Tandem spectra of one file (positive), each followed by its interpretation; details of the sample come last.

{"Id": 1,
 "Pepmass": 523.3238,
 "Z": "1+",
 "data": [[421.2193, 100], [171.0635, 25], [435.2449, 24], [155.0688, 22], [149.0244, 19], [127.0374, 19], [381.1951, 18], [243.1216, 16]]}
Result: C27H48NaO8+; most likely C27H48O8 as [M+Na]+. No structure assigned. This ion alone may not settle the call. RT 971 s.
Fragment ions: 127.0374: C4H8NaO3+; 155.0688: C6H12NaO3+; 171.0635: C6H12NaO4+; 421.2193: C21H34NaO7+

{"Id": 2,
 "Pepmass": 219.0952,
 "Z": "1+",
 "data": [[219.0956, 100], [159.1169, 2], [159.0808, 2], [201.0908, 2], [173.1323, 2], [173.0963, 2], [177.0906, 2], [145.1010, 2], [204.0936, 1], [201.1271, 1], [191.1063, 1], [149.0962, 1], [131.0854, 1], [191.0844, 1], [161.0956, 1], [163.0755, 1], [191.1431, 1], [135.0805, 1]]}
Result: Small ions: 159.1169 C12H15+, 145.1010 C11H13+, 131.0854 C10H11+. Formula: undetermined. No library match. RT 675 s.

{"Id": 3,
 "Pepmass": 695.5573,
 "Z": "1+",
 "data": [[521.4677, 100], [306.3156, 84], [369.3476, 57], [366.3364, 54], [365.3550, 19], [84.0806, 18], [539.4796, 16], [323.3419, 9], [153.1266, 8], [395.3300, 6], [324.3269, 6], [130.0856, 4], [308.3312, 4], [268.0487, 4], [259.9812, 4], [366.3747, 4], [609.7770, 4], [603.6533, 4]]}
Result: Ranked ion formulas (unconfirmed): C40H75N2O7+ 0.60. Assuming C40H75N2O7+: fragments: 539.4796 C32H63N2O4+, 521.4677 C32H61N2O3+, 369.3476 C22H45N2O2+, 366.3364 C23H44NO2+, 324.3269 C21H42NO+, 323.3419 C21H43N2+, 308.3312 C21H42N+, 306.3156 C21H40N+, 153.1266 C10H17O+, 130.0856 C6H12NO2+, 84.0806 C5H10N+. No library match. RT 1365 s.

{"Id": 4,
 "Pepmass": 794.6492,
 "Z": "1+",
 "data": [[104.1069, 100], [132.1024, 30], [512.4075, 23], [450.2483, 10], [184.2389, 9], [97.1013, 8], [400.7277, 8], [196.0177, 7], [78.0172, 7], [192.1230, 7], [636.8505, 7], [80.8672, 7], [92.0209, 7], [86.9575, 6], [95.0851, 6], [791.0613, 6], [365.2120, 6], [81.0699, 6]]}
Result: C47H88NO8+; most likely C47H87NO8 as [M+H]+. No structure assigned. This scan alone may not settle the call. RT 1343 s.
Fragment ions: 81.0699: C6H9+; 95.0851: C7H11+; 97.1013: C7H13+; 104.1069: C5H14NO+; 132.1024: C6H14NO2+; 192.1230: C8H18NO4+; 365.2120: C24H29O3+

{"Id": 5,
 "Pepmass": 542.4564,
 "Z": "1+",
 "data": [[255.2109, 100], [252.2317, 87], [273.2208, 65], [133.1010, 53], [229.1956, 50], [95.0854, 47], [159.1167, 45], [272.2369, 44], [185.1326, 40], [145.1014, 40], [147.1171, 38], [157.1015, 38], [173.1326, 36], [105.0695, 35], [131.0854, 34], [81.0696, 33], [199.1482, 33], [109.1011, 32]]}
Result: Ranked ion formulas (unconfirmed): C35H60NO3+ 0.90. Assuming C35H60NO3+: fragment formulas: 273.2208 C19H29O+, 272.2369 C19H30N+, 255.2109 C19H27+, 252.2317 C16H30NO+, 229.1956 C17H25+, 199.1482 C15H19+, 185.1326 C14H17+, 173.1326 C13H17+, 159.1167 C12H15+, 157.1015 C12H13+, 147.1171 C11H15+, 145.1014 C11H13+, 133.1010 C10H13+, 131.0854 C10H11+, 109.1011 C8H13+, 105.0695 C8H9+, 95.0854 C7H11+, 81.0696 C6H9+. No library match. RT 1340 s.

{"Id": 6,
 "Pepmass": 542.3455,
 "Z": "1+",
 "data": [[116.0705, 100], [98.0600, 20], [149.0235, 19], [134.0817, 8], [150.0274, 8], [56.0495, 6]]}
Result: Small ions: 116.0705 C5H10NO2+, 98.0600 C5H8NO+, 56.0495 C3H6N+. Formula: undetermined. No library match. RT 1097 s.

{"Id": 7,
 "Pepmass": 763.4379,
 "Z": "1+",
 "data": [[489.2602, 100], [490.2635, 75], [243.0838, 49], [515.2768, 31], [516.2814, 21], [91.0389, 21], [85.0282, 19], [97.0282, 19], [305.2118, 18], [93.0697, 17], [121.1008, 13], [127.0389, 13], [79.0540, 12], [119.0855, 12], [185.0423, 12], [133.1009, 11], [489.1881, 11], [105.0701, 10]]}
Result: Small ions: 133.1009 C10H13+, 127.0389 C6H7O3+, 121.1008 C9H13+, 119.0855 C9H11+, 105.0701 C8H9+, 97.0282 C5H5O2+, 93.0697 C7H9+, 91.0389 C3H7O3+, 85.0282 C4H5O2+, 79.0540 C6H7+. Formula: undetermined. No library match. RT 1280 s.

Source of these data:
Source given for the study: environmental samples
Instrument: Q Exactive
Preparation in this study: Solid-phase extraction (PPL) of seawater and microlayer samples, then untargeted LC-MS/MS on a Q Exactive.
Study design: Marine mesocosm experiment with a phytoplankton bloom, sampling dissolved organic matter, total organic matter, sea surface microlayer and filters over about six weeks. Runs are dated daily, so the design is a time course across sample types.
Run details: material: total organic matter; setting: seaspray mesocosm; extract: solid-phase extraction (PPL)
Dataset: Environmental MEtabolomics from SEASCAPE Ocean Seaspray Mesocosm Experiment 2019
